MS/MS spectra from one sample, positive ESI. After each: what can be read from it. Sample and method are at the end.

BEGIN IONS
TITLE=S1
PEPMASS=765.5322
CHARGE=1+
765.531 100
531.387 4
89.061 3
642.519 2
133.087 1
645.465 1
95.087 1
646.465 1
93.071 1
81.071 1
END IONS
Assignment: The ion is C38H78NaO13+. This ion alone may not settle the call. Elutes at 345 s.

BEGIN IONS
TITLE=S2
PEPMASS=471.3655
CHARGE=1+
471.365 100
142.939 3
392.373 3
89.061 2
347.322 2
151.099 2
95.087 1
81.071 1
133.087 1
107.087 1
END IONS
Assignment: The ion is C25H52NaO6+. This ion alone may not settle the call. Elutes at 355 s.

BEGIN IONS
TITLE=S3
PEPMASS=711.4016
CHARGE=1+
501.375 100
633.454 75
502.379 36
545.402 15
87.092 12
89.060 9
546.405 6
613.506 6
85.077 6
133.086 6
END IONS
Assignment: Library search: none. Formula: undetermined. By mass alone: 89.060 C4H9O2+, 87.092 C4H11N2+, 85.077 C4H9N2+. Elutes at 363 s.

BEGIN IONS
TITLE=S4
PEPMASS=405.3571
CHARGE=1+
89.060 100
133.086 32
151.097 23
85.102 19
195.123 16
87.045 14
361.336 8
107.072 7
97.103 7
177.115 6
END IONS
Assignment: [M+H]+ of C23H48O5; a weak lead is 2-[2-[2-(2-pentadecoxyethoxy)ethoxy]ethoxy]ethanol, CCCCCCCCCCCCCCCOCCOCCOCCOCCO or something close to it. Class: Organooxygen compounds. Elutes at 376 s.
Ranked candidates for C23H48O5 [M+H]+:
  2-[2-[2-(2-pentadecoxyethoxy)ethoxy]ethoxy]ethanol, CCCCCCCCCCCCCCCOCCOCCOCCOCCO: 0.69
  something else: 0.31
Assigned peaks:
  195.123 C8H19O5+
  151.097 C6H15O4+
  87.045 C4H7O2+
  85.102 C6H13+

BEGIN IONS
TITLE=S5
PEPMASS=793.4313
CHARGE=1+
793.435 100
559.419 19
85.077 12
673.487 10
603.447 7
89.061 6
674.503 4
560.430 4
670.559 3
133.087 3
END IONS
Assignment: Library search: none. Formula: undetermined. By mass alone: 85.077 C4H9N2+. Elutes at 379 s.

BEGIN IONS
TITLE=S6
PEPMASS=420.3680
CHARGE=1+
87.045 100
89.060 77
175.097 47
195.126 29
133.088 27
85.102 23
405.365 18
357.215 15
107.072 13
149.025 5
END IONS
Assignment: Ion formula probably C23H50NO5+. This ion alone may not settle the call. Elutes at 382 s.
Assigned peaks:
  175.097 C8H15O4+
  87.045 C4H7O2+
  85.102 C6H13+

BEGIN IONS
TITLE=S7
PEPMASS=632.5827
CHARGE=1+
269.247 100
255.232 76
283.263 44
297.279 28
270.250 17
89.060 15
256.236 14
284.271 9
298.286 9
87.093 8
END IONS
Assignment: Ion C37H78NO6+, likely [M+NH4]+ of C37H74O6; structure open. Elutes at 391 s.
Ranked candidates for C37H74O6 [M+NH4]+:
  CCCCCCCCCCCCCCCCCCCCCCCCCCCCC(=O)OCCOCCOCCOCCO (in silico): 0.14
  CCCCCCCCCCCCCCCC(=O)OCCOCCOCCOCCOCCCCCCCCCCCCC: 0.09
  something else: 0.77
Assigned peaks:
  297.279 C19H37O2+
  283.263 C18H35O2+
  269.247 C17H33O2+
  255.232 C16H31O2+

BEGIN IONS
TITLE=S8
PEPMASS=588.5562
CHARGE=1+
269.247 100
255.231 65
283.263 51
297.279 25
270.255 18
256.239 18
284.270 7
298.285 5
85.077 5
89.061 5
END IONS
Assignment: A weak lead: MG 32:0;O, C35H70O5, [M+NH4]+. Elutes at 413 s.
Assigned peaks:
  297.279 C19H37O2+
  283.263 C18H35O2+
  269.247 C17H33O2+
  255.231 C16H31O2+

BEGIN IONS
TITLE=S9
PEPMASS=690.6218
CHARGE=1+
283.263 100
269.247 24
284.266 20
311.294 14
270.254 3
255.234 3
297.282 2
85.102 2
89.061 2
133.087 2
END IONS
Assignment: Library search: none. Candidate ion formulas, none certain: C47H80NO2+ (47% of fragment height). Elutes at 441 s.

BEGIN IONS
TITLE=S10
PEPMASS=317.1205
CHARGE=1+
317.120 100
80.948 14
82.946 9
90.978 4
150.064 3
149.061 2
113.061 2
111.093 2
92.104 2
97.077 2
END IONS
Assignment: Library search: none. Formula: undetermined. By mass alone: 113.061 C6H9O2+, 97.077 C5H9N2+. Elutes at 449 s.

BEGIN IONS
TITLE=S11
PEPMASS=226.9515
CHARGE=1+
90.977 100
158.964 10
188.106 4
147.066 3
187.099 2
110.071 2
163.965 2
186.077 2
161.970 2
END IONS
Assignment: Reads as salt cluster ion (C3HO4F3Na3+). Elutes at 460 s.

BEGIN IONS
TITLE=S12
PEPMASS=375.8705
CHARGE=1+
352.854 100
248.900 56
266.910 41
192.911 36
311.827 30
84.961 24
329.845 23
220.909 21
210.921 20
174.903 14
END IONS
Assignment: Reads as inorganic or metal-containing ion. Elutes at 471 s.

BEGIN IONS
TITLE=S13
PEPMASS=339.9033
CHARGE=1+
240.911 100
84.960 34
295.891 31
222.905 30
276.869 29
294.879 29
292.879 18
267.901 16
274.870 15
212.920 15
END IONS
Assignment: Reads as inorganic or metal-containing ion. Elutes at 473 s.

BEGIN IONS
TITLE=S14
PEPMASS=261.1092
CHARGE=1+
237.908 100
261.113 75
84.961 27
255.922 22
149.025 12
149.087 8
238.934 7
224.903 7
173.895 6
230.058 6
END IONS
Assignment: Reads as inorganic or metal-containing ion. Elutes at 496 s.

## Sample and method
Species: Homo sapiens
Mass spectrometer: Q Exactive
Preparation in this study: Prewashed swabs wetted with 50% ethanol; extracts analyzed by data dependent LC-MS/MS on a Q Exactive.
Extract: 50% ethanol swab
Material: skin and surface swab
Data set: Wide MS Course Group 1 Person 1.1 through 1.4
